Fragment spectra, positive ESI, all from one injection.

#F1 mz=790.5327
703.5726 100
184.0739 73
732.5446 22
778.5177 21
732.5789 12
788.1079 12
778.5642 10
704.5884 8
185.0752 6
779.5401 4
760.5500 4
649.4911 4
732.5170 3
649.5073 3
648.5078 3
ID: Best ion formula, uncertain: C43H78NNaO8P+. This scan alone may not settle the call. It comes off at 353 s.

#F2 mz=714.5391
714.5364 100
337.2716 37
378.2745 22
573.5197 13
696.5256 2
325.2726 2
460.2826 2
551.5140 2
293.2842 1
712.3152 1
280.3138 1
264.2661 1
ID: Formula candidates: C42H72N3O6+, score 0.09. It comes off at 428 s.

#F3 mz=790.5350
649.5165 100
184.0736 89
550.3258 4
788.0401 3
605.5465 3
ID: Best ion formula, uncertain: C45H77NO8P+. It comes off at 389 s.

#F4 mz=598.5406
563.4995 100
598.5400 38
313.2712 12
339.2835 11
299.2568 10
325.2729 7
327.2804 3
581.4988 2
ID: Best ion formula, uncertain: C36H72NO5+. This scan alone may not settle the call. It comes off at 468 s.

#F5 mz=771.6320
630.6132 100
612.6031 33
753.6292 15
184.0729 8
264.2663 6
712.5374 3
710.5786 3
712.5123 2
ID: Best ion formula, uncertain: C44H88N2O6P+. This scan alone may not settle the call. It comes off at 469 s.

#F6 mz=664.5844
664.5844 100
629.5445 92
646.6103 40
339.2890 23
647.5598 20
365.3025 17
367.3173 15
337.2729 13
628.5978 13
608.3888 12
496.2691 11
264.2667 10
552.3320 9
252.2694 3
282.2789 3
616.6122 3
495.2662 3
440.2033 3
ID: Composition C41H78NO5+; not identified further. This scan alone may not settle the call. It comes off at 494 s.

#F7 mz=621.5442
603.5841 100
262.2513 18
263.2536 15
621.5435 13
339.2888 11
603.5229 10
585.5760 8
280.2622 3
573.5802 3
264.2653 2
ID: Best ion formula, uncertain: C39H73O5+. Some main peaks are unassigned, so the spectrum may be mixed. It comes off at 489 s.

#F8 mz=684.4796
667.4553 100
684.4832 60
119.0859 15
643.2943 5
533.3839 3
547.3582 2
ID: Formula candidates: C34H71NO10P+, score 0.81. Assuming C34H71NO10P+: main product ions: 667.4553 C34H68O10P+, 119.0859 C9H11+. Mass differences fit NH3 to 667.4553. It comes off at 348 s.

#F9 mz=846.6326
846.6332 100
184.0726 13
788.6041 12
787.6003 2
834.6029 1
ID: Probably PC O-42:7, C50H88NO7P, as [M+H]+. This scan alone may not settle the call. Confidence 0.77. It comes off at 432 s.
Fragment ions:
846.6332 C50H89NO7P+ precursor
788.6041 C48H85O6P+•
787.6003 C48H84O6P+ (loss of C2H5NO)
184.0726 C5H15NO4P+

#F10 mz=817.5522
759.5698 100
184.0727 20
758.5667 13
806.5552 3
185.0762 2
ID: Best ion formula, uncertain: C45H80NNaO8P+. The selected precursor is its M+1 isotope peak. It comes off at 376 s.

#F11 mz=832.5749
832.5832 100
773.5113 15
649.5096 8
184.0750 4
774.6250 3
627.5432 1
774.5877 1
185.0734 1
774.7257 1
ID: C46H84NNaO8P+; most likely C46H84NO8P as [M+Na]+. No structure assigned. Likely class: Glycerophospholipids. This scan alone may not settle the call. Confidence 0.79. It comes off at 464 s.
Fragment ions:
832.5832 C46H84NNaO8P+ precursor
773.5113 C43H75NaO8P+ (loss of C3H9N)
627.5432 C36H77NaO4P+
184.0750 C12H10NO+

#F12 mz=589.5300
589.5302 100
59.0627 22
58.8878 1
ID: Best ion formula, uncertain: C37H69N2O3+. Another ion of the same compound would help confirm this. It comes off at 493 s.

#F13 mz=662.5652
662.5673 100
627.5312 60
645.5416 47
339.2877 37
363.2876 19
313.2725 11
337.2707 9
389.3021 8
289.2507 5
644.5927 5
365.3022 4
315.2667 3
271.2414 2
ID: Formula candidates: C39H77NNaO5+, score 0.18. Mass differences fit NH3 to 645.5416, H2O + NH3 to 627.5312. It comes off at 476 s.

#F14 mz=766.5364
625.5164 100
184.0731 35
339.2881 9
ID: Composition C43H77NO8P+; not identified further. It comes off at 393 s.

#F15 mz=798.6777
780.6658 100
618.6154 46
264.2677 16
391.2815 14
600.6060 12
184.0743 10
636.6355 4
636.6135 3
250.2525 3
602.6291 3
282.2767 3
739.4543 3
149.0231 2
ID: Composition C47H92NO8+; not identified further. This scan alone may not settle the call. It comes off at 494 s.

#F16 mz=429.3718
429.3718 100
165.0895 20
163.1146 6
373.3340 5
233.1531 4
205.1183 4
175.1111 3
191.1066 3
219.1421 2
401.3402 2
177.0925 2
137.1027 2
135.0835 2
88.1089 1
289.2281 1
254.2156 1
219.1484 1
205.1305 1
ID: Composition C29H49O2+; not identified further. It comes off at 463 s.

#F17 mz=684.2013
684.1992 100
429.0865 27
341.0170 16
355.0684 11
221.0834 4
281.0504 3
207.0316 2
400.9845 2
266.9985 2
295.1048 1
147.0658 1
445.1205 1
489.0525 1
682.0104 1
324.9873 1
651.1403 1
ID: Likely siloxane background ion. Confidence 0.95. It comes off at 484 s.

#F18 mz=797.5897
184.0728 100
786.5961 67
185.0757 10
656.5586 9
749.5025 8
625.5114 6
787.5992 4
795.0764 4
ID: A weak lead: SM 38:1;O2, C43H87N2O6P, [M+K]+. Another ion of the same compound would help confirm this. Confidence 0.63. It comes off at 424 s.

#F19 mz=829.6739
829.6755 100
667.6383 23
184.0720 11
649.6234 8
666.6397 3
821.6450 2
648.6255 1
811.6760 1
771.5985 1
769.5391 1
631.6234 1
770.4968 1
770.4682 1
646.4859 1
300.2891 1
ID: A weak lead: SM 42:2;O3, C47H93N2O7P, [M+H]+. Confidence 0.62. It comes off at 462 s.
Fragment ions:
829.6755 C47H94N2O7P+ precursor
667.6383 C46H83O2+ (loss of CH11N2O5P)
666.6397 C42H84NO4+ (loss of C5H10NO3P)
649.6234 C41H81N2O3+ (loss of C6H13O4P)
648.6255 C42H82NO3+ (loss of C5H12NO4P)
184.0720 C9H12O4+•

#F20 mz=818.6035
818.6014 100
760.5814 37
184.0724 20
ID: Best ion formula, uncertain: C48H85NO7P+. This scan alone may not settle the call. It comes off at 406 s.

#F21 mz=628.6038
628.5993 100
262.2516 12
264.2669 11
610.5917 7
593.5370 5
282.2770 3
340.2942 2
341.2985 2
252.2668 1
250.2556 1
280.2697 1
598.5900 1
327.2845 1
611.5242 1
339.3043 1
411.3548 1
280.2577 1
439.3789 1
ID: Best ion formula, uncertain: C42H78NO2+. Another ion of the same compound would help confirm this. It comes off at 491 s.

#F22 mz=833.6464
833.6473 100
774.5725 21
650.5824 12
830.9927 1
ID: Composition C47H91N2NaO6P+; not identified further. This scan alone may not settle the call. It comes off at 446 s.

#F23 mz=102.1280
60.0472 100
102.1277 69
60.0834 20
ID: Best ion formula, uncertain: C6H16N+. It comes off at 465 s.

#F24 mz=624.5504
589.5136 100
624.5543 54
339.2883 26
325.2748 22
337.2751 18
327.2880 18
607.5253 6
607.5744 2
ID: Best ion formula, uncertain: C38H74NO5+. This scan alone may not settle the call. It comes off at 473 s.

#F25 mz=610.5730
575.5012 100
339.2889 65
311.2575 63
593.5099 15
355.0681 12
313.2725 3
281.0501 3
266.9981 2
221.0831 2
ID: Composition C38H76NO4+; not identified further. Likely class: Glycerolipids. Confidence 0.94. It comes off at 453 s.
Fragment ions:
339.2889 C21H39O3+
311.2575 C19H35O3+

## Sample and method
Organism: Homo sapiens
Treatment: subcutaneous leptin
Clinical group: fatty liver disease (NAFLD)
Material: serum
Method: positive mode QTOF
Time: baseline
Data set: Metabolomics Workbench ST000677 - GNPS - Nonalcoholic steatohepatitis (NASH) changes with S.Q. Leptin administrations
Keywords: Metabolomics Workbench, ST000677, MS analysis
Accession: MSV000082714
